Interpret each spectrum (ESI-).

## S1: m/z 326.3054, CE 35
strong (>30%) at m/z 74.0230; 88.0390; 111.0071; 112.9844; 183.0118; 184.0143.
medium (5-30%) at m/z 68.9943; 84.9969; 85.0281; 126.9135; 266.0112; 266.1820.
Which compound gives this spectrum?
Best ion formula, uncertain: C20H40NO2-. Retention 96 s.

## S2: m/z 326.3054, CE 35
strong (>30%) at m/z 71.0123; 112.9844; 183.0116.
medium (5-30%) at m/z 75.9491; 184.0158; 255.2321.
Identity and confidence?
Best ion formula, uncertain: C20H40NO2-. Retention 56 s.

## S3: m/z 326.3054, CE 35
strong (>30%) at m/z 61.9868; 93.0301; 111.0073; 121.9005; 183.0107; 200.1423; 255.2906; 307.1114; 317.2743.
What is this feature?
Best ion formula, uncertain: C20H40NO2-. Retention 137 s.

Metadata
Organism or sample type: Homo sapiens
Mass spectrometer: Thermo LTQ XL
Study design: Lipidomic profiling of lung tissue from non-small cell lung cancer patients (adenocarcinoma and squamous cell carcinoma) to find discriminant lipids. Tumor tissue was compared with paired adjacent and distant normal tissue, with discovery and validation sets.
Run details: material: lung tissue; chromatography: Reversed phase; ACQUITY UPLC BEH C18 (50 x 2.1mm,1.7um)
Study: Tissue Lipidomic Profiling for Detection of Non-Small Cell Lung Cancer
Repository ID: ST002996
